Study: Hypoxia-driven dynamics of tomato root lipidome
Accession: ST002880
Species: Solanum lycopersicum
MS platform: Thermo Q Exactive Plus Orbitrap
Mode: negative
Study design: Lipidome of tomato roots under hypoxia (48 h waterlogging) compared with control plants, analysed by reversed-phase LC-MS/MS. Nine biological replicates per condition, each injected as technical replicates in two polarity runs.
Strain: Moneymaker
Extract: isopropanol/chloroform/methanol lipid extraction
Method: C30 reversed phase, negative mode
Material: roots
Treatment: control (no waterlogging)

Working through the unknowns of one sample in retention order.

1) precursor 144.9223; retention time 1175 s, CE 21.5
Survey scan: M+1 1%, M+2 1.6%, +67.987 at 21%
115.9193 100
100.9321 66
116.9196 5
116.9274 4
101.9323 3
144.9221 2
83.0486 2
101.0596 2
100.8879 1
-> Likely inorganic or metal-containing ion. Estimated probability 0.80.

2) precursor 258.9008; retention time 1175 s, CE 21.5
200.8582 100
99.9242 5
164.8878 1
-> Likely inorganic or metal-containing ion. A better scan would help confirm this. Estimated probability 0.78.

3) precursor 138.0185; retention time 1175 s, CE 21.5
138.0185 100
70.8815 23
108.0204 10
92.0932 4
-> Likely inorganic or metal-containing ion. A better scan would help confirm this. Estimated probability 0.78.

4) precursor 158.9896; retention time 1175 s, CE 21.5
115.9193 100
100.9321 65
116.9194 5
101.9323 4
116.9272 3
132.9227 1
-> Likely inorganic or metal-containing ion. Estimated probability 0.80. The spectrum may be mixed.

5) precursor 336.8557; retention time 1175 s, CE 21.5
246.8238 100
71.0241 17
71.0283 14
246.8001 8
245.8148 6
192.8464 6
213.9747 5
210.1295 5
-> Likely inorganic or metal-containing ion. Estimated probability 0.80.

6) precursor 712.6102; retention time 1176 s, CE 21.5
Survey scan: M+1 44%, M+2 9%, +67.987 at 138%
666.6042 100 C41H80NO5-
74.0692 6
70.9725 4
369.3346 4
70.9683 3
486.3203 2
124.1430 1
261.0759 1
69.9970 1
157.1557 1
-> Ion formula C42H82NO7-; adduct and structure open. Class: Sphingolipids. A better scan would help confirm this. Estimated probability 0.98.

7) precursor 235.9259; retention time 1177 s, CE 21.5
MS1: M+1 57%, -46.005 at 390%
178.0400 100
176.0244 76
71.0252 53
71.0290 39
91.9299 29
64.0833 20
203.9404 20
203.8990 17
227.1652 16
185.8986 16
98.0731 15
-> Likely inorganic or metal-containing ion. A better scan would help confirm this. Estimated probability 0.78.

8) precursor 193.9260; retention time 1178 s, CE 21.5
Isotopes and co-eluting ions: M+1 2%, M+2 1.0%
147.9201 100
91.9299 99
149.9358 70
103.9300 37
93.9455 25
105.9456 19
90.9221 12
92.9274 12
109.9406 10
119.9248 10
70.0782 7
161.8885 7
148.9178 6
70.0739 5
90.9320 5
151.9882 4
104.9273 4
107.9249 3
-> Likely inorganic or metal-containing ion. Estimated probability 0.80.

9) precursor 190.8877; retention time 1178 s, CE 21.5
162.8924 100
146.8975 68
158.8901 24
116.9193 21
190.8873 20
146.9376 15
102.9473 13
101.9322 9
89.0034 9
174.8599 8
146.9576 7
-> Likely inorganic or metal-containing ion. Estimated probability 0.80. The spectrum may be mixed.

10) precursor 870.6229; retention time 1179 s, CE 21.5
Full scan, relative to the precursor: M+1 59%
870.6210 100 precursor
279.2328 77 C18H31O2-
339.3281 18
783.5790 15
219.2651 10
538.6248 6
400.1288 6
155.8835 5
211.2262 4
-> Probably PS 42:2, C48H90NO10P, as [M-H]-. Estimated probability 0.81.

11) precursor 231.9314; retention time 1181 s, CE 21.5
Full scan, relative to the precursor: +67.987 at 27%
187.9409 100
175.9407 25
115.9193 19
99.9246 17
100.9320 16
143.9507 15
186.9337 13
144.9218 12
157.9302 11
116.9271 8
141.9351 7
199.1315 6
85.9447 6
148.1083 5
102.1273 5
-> Likely inorganic or metal-containing ion. Estimated probability 0.80.

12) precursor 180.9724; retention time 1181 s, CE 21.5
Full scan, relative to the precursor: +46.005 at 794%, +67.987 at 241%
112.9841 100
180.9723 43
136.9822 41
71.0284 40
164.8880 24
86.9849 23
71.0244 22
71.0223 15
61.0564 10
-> Likely inorganic or metal-containing ion. Estimated probability 0.80.

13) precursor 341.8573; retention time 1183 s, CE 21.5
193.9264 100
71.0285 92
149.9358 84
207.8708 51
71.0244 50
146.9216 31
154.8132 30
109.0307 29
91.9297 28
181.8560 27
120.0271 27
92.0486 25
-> Likely inorganic or metal-containing ion. A better scan would help confirm this. Estimated probability 0.78.

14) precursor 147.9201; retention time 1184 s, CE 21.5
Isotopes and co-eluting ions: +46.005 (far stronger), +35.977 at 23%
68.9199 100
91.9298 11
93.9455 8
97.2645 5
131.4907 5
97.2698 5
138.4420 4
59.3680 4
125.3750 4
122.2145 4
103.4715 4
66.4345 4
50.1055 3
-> Likely inorganic or metal-containing ion. Estimated probability 0.80.

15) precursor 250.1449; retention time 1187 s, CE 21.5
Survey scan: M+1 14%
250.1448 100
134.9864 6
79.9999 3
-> Likely inorganic or metal-containing ion. A better scan would help confirm this. Estimated probability 0.78.

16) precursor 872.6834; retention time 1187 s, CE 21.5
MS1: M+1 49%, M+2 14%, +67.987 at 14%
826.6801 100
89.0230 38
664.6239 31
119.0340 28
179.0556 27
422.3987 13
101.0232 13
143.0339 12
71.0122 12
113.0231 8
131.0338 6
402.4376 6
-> Ion formula C49H94NO11-; adduct and structure open.

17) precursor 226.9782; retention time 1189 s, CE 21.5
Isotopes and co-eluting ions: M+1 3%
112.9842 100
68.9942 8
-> Likely inorganic or metal-containing ion. A better scan would help confirm this. Estimated probability 0.78.

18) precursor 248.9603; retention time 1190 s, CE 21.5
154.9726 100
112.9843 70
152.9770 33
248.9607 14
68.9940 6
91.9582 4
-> Likely inorganic or metal-containing ion. Estimated probability 0.80.

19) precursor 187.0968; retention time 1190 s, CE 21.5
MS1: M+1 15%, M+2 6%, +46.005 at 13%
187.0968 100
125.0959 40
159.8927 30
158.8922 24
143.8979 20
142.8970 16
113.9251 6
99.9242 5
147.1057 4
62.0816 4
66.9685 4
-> Likely inorganic or metal-containing ion. A better scan would help confirm this. Estimated probability 0.78.

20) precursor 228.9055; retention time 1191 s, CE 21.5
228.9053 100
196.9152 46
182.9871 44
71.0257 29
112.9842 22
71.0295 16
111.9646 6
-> Likely inorganic or metal-containing ion. Estimated probability 0.80.

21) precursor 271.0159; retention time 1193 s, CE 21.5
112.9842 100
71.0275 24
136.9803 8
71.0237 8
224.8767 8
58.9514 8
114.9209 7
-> Likely inorganic or metal-containing ion. A better scan would help confirm this. Estimated probability 0.78.

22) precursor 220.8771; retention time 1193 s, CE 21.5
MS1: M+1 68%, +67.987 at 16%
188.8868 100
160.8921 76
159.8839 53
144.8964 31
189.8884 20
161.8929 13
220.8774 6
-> Likely inorganic or metal-containing ion. Estimated probability 0.80.

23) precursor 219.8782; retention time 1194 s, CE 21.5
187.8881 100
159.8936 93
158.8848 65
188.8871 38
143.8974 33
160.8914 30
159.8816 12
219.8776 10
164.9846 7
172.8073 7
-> Likely inorganic or metal-containing ion. Estimated probability 0.80.

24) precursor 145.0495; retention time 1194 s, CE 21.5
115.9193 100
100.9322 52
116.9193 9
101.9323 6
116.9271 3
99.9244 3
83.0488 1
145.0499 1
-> Likely inorganic or metal-containing ion. Estimated probability 0.80. The spectrum may be mixed.

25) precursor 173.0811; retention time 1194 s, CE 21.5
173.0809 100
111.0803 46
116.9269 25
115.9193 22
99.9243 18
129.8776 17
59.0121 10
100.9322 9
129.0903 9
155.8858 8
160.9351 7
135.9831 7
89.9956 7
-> Likely inorganic or metal-containing ion. A better scan would help confirm this. Estimated probability 0.78.
